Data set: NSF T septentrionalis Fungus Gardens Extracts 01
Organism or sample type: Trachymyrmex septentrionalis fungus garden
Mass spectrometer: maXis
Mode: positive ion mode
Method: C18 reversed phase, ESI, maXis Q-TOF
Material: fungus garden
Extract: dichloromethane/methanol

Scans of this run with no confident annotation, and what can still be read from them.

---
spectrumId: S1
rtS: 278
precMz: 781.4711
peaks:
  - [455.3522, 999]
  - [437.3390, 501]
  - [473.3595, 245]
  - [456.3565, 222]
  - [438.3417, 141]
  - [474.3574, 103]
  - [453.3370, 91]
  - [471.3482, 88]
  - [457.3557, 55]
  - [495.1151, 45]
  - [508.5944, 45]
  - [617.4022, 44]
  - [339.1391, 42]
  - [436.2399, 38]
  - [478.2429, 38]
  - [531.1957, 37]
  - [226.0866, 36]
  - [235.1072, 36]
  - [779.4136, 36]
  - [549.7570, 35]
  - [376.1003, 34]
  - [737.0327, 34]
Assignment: Ion C42H69O13+, likely [M+H]+ of C42H68O13; structure open. Estimated probability 0.90.
Assigned peaks: 617.4022: C36H57O8+; 471.3482: C30H47O4+; 455.3522: C30H47O3+; 453.3370: C30H45O3+; 437.3390: C30H45O2+; 339.1391: C24H19O2+
Structure candidates for C42H68O13 [M+H]+, most likely first: Saikosaponin A, CC1OC(OC2CCC3(C)C(CCC4(C)C3C=CC35OCC6(CCC(C)(C)CC63)C(O)CC45C)C2(C)CO)C(O)C(OC2OC(CO)C(O)C(O)C2O)C1O (0.09); Saikosaponin b2, CC1OC(OC2CCC3(C)C(CCC4(C)C3C=CC3=C5CC(C)(C)CCC5(CO)C(O)CC34C)C2(C)CO)C(O)C(OC2OC(CO)C(O)C(O)C2O)C1O (0.07); other (0.84)

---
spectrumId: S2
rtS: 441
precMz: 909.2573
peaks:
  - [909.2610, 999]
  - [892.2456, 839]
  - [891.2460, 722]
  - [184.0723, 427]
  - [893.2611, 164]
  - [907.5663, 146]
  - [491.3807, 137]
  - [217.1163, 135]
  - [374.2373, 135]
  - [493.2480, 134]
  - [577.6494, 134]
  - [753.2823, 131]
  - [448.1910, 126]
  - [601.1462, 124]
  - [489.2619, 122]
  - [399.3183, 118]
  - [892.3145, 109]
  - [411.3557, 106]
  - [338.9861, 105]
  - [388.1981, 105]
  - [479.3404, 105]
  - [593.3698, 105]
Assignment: Precursor loses H2O to 891.2460. No formula scored well. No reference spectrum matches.

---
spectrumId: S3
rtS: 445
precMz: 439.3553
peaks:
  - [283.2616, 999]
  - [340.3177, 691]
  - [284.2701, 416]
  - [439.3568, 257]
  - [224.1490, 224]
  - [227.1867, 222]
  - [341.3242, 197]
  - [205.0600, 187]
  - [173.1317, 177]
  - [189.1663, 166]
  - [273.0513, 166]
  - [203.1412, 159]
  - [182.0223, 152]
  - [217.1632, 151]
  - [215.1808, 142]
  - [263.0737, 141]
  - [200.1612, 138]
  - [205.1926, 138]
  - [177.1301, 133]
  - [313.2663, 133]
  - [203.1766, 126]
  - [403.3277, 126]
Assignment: Ion formula probably C30H47O2+. Much of the strong signal is not assigned to this ion.

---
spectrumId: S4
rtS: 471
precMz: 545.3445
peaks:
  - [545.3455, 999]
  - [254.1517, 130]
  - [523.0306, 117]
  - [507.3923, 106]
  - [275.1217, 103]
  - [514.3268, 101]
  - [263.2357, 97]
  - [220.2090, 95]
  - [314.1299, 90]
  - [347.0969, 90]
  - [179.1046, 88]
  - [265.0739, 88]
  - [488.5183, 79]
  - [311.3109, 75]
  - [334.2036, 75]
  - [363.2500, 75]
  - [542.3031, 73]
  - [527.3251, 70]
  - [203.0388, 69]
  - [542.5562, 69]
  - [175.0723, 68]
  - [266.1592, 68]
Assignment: Ion formula probably C30H50NaO7+.

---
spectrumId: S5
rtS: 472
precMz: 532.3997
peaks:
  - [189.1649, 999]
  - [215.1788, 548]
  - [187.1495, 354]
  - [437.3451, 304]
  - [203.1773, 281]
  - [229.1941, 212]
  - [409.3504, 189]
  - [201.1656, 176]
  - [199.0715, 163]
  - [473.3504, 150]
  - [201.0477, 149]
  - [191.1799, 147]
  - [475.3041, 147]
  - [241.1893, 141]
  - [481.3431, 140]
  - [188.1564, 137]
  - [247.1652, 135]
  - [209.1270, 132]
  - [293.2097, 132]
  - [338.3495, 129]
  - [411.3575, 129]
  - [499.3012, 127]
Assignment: Ion formula probably C32H54NO5+.

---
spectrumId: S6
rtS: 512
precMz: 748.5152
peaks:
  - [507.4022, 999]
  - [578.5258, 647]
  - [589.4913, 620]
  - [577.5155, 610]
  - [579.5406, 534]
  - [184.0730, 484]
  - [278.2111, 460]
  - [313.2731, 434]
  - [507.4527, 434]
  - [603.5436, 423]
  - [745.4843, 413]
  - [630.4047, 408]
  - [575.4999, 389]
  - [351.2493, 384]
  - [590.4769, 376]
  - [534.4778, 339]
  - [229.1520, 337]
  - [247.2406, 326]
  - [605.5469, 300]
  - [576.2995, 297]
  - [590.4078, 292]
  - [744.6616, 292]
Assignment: Ion formula probably C39H75NO10P+. This scan alone may not settle the call.

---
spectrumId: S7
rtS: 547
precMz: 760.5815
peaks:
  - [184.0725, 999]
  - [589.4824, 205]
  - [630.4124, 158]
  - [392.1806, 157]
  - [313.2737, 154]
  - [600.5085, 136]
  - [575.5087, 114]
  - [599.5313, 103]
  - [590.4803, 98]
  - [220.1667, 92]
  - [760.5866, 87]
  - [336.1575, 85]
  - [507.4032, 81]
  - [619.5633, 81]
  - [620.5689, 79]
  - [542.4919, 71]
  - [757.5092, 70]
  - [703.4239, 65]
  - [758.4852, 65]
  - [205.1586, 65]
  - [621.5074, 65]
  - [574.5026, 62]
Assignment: Ion formula probably C42H83NO8P+. Estimated probability 0.74.
Assigned peaks: 760.5866: C42H83NO8P+ precursor; 619.5633: C40H75O4+; 600.5085: C35H71NO4P+; 507.4032: C31H55O5+; 313.2737: C19H37O3+; 205.1586: C14H21O+; 184.0725: C5H15NO4P+

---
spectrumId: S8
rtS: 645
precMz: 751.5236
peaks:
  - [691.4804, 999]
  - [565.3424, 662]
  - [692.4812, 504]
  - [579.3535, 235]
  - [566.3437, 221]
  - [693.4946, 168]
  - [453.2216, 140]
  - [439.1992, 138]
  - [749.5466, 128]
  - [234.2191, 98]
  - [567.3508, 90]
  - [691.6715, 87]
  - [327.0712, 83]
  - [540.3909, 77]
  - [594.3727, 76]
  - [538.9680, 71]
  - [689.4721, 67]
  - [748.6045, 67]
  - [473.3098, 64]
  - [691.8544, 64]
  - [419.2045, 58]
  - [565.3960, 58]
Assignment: A weak lead: PS 32:1, C38H72NO10P, [M+NH4]+.

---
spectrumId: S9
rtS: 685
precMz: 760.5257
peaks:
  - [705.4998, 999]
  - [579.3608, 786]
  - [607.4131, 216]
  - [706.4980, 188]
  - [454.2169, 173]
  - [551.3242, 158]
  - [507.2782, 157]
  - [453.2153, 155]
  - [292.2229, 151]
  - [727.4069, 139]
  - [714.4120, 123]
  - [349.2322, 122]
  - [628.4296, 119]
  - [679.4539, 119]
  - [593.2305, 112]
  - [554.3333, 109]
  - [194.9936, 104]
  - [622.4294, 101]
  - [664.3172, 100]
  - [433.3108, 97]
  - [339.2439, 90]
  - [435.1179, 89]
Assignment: Ion formula probably C44H75NO7P+. This ion alone may not settle the call.
